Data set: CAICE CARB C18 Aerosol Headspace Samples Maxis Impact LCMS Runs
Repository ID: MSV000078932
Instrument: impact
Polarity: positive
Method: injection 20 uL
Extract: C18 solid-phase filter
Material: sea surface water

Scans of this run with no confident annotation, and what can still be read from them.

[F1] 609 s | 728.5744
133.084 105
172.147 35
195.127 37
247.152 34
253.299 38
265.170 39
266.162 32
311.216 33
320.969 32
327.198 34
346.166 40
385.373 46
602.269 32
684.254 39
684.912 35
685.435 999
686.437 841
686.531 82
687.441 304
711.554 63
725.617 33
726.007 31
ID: Tentative composition C38H82NO11+. Much of the strong signal is not assigned to this ion.

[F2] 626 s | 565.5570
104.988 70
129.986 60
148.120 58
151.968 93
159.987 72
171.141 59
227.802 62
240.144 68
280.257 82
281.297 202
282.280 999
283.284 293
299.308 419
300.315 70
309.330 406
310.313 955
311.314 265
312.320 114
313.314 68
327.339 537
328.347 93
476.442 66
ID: Tentatively N-[2-(hexadecanoylamino)ethyl]octadecanamide, CCCCCCCCCCCCCCCCCC(=O)NCCNC(=O)CCCCCCCCCCCCCCC or a related isomer (C36H72N2O2, [M+H]+). A better scan would help confirm this.
Ranked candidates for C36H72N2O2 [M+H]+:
  N-[2-(hexadecanoylamino)ethyl]octadecanamide, CCCCCCCCCCCCCCCCCC(=O)NCCNC(=O)CCCCCCCCCCCCCCC: 0.69
  not listed: 0.31

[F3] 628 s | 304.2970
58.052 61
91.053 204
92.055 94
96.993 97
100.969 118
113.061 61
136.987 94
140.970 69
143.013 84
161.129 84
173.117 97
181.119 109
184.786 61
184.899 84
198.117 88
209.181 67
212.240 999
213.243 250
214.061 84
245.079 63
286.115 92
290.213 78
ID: Tentative composition C21H38N+. Likely class: Benzene and substituted derivatives.

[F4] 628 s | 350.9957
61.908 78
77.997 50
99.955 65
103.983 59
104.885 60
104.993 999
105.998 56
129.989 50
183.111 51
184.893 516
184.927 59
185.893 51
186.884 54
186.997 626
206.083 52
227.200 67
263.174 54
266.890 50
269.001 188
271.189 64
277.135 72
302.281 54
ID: Probably not a sample metabolite as such: salt cluster ion, C8H12O8Na5+. A better scan would help confirm this.

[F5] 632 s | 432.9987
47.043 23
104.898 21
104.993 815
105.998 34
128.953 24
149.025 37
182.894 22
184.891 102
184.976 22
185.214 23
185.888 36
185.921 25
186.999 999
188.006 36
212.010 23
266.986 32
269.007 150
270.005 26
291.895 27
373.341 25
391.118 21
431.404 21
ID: Probably not a sample metabolite as such: salt cluster ion, C10H15O10Na6+. A better scan would help confirm this.

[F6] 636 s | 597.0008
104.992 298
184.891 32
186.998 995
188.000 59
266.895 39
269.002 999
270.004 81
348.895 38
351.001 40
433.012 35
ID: Probably not a sample metabolite as such: salt cluster ion, C14H21O14Na8+. A better scan would help confirm this.

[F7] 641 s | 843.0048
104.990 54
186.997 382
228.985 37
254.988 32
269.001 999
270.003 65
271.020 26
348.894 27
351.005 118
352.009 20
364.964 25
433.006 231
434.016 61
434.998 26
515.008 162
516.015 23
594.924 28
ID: Probably not a sample metabolite as such: salt cluster ion, C20H30O20Na11+. A better scan would help confirm this.

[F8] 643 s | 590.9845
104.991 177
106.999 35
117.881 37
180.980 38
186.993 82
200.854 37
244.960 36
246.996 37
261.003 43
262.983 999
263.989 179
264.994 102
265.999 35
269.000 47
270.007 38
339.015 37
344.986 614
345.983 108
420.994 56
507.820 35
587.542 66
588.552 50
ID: Reads as inorganic or metal-containing ion.
